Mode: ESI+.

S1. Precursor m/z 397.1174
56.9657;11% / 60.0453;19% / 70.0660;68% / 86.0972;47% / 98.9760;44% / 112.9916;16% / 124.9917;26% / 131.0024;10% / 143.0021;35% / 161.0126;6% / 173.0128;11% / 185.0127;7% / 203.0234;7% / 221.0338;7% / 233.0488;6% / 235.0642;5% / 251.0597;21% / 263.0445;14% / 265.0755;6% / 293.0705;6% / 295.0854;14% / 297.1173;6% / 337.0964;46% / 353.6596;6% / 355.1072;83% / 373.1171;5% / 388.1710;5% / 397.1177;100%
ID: Reads as calcium adduct ion (CaC17H25O8+). Retention time: 9.0 min.

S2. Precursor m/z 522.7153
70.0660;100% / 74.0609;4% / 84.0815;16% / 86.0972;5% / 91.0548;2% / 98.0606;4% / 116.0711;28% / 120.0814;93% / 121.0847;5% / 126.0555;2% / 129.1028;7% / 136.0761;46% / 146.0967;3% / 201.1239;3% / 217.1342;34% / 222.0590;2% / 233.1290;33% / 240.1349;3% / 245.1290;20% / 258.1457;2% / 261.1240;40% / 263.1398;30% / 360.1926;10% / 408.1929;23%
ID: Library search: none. No confident formula. By mass alone: 136.0761 C8H10NO+, 129.1028 C6H13N2O+, 120.0814 C8H10N+, 116.0711 C5H10NO2+, 84.0815 C5H10N+. Retention time: 9.0 min.

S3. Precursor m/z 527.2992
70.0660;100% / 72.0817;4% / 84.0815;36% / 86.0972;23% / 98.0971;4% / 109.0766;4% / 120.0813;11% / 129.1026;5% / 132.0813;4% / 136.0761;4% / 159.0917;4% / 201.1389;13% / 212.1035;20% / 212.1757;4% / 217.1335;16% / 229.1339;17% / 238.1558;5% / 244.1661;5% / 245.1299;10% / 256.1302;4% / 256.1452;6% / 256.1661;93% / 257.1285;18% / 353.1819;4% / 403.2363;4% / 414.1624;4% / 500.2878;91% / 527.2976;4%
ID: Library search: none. No confident formula. Mass differences fit HCN to 500.2878. By mass alone: 120.0813 C8H10N+, 86.0972 C5H12N+, 84.0815 C5H10N+. Retention time: 9.0 min.

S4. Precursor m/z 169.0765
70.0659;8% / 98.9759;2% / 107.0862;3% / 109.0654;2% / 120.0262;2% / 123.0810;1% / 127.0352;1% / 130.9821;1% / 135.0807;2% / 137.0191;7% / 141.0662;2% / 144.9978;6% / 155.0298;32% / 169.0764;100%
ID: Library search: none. No confident formula. Retention time: 9.0 min.

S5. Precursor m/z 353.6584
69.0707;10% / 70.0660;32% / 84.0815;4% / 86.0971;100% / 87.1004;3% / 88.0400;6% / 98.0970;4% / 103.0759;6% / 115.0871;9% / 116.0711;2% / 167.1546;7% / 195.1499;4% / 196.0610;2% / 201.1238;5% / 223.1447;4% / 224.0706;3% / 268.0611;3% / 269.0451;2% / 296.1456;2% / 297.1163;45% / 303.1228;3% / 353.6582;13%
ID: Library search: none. No confident formula. By mass alone: 115.0871 C5H11N2O+, 103.0759 C5H11O2+, 88.0400 C3H6NO2+, 86.0971 C5H12N+. Retention time: 9.1 min.

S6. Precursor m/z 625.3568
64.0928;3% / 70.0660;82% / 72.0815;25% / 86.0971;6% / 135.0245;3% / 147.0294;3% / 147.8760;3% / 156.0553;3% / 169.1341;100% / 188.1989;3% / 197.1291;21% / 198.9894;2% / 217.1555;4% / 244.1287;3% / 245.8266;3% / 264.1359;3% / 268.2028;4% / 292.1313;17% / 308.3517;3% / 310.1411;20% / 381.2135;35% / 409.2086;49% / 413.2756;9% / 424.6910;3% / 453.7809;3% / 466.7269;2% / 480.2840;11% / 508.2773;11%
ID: C29H49N6O9+; most likely C29H48N6O9 as [M+H]+. No structure assigned. Likely class: Polypeptides. Retention time: 9.1 min.
Assigned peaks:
  508.2773 C24H38N5O7+
  480.2840 C23H38N5O6+
  413.2756 C19H41O9+
  409.2086 C19H29N4O6+
  381.2135 C17H33O9+
  310.1411 C14H20N3O5+
  292.1313 C16H20O5+•
  268.2028 C14H26N3O2+
  197.1291 C10H17N2O2+
  169.1341 C9H17N2O+
  86.0971 C5H12N+
  72.0815 C4H10N+
  70.0660 C4H8N+

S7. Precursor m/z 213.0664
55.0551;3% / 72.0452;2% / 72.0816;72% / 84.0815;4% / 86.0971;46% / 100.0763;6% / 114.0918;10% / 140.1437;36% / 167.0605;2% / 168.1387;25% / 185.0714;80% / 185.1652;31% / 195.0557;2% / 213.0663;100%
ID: C12H9N2O2+; most likely C12H8N2O2 as [M+H]+. No structure assigned. Retention time: 9.1 min.

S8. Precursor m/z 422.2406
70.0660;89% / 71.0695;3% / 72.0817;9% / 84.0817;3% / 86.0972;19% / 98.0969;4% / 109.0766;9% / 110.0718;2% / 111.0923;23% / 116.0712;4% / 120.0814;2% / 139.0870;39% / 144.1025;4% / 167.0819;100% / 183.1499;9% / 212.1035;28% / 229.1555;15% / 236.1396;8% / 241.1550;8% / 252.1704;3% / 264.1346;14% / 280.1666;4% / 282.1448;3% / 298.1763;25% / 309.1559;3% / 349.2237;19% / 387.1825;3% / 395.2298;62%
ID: Best ion formula, uncertain: C20H32N5O5+. Retention time: 9.1 min.
Assigned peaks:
  395.2298 C19H31N4O5+ loss of HCN
  349.2237 C18H29N4O3+ loss of C2H3NO2
  298.1763 C14H24N3O4+
  264.1346 C13H18N3O3+
  241.1550 C12H21N2O3+
  236.1396 C12H18N3O2+
  229.1555 C11H21N2O3+
  212.1035 C9H14N3O3+
  183.1499 C10H19N2O+
  167.0819 C8H11N2O2+
  144.1025 C7H14NO2+
  139.0870 C7H11N2O+
  116.0712 C5H10NO2+
  111.0923 C6H11N2+
  109.0766 C6H9N2+
  98.0969 C6H12N+
  86.0972 C5H12N+
  72.0817 C4H10N+
  70.0660 C4H8N+

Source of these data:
Organism or sample type: Pseudomonas fluorescens
Mass spectrometer: Q Exactive
Preparation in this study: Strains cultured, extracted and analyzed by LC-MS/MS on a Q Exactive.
Strain: PgKB31
Data set: Tiny Earth JGI strains Batch 1
Repository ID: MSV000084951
